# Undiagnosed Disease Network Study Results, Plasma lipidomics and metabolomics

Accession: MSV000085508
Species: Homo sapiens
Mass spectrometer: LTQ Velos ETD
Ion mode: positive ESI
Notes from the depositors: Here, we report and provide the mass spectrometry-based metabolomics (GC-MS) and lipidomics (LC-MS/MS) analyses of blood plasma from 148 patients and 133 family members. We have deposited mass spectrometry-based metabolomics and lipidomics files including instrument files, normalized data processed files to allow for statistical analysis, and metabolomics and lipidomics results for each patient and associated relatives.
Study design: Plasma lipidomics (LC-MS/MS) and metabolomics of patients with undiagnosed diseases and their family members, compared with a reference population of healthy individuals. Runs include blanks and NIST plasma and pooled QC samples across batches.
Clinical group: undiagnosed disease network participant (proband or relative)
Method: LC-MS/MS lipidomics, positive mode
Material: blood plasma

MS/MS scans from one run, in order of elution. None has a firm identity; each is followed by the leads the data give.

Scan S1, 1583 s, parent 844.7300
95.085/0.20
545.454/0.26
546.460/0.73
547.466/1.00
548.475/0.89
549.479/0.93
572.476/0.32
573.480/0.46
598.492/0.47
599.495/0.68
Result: Best ion formula, uncertain: C53H96NO6+. What was isolated is the M+2 isotope of that ion.

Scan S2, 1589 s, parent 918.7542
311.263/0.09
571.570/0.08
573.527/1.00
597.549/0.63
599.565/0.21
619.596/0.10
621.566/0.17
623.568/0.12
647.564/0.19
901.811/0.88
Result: Best ion formula, uncertain: C59H100NO6+. Estimated probability 0.77.
Fragment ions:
  573.527: C41H67N+•
  597.549: C40H71NO2+•
  599.565: C40H73NO2+•

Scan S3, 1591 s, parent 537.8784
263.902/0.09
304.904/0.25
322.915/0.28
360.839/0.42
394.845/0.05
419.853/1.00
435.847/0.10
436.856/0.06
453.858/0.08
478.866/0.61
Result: Likely inorganic or metal-containing ion. Estimated probability 0.80.

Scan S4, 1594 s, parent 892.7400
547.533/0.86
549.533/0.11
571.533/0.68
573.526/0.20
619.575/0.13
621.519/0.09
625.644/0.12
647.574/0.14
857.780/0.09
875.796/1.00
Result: Best ion formula, uncertain: C57H98NO6+. Class: Glycerolipids. Estimated probability 0.76.
Fragment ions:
  571.533: C38H69NO2+•
  573.526: C38H69O3+
  647.574: C45H75O2+

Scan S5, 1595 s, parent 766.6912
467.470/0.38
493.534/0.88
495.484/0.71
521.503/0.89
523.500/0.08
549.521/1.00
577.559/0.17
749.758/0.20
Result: Composition C47H92NO6+; not identified further. A better scan would help confirm this.

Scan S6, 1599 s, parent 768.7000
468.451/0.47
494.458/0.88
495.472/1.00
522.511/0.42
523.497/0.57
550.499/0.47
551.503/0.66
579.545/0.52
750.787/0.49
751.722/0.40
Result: Best ion formula, uncertain: C47H92NO6+. What was isolated is the M+2 isotope of that ion.

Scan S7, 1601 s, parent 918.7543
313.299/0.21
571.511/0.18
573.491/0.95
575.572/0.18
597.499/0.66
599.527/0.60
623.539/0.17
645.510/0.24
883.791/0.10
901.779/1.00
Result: Composition C59H100NO6+; not identified further.

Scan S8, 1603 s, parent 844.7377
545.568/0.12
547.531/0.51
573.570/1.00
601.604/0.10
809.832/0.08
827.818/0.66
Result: Composition C53H98NO6+; not identified further. A better scan would help confirm this.

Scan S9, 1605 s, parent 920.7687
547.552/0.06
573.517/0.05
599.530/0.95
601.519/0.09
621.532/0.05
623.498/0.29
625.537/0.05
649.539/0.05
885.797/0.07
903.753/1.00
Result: Best ion formula, uncertain: C59H102NO6+.

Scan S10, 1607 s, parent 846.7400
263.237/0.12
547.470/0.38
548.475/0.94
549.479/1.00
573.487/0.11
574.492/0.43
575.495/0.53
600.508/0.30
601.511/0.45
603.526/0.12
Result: Best ion formula, uncertain: C53H98NO6+. What was isolated is the M+2 isotope of that ion.

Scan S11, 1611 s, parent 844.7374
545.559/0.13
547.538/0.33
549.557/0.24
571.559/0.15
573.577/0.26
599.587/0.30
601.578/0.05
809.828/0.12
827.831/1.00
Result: Composition C53H98NO6+; not identified further. A better scan would help confirm this.

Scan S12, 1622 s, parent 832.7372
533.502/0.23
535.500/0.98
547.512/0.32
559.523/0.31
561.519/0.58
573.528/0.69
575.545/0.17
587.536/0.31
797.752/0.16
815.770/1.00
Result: Composition C52H98NO6+; not identified further. A better scan would help confirm this.

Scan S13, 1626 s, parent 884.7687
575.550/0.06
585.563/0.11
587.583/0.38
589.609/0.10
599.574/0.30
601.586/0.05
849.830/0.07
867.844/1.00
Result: Best ion formula, uncertain: C56H102NO6+. A better scan would help confirm this. Some main peaks are unassigned, so the spectrum may be mixed.

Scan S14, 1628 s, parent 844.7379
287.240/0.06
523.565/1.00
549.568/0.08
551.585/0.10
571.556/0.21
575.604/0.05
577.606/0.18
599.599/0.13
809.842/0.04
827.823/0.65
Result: Best ion formula, uncertain: C53H98NO6+.

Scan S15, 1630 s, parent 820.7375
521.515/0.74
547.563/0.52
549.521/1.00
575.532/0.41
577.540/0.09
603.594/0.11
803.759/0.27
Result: Composition C51H98NO6+; not identified further. A better scan would help confirm this.
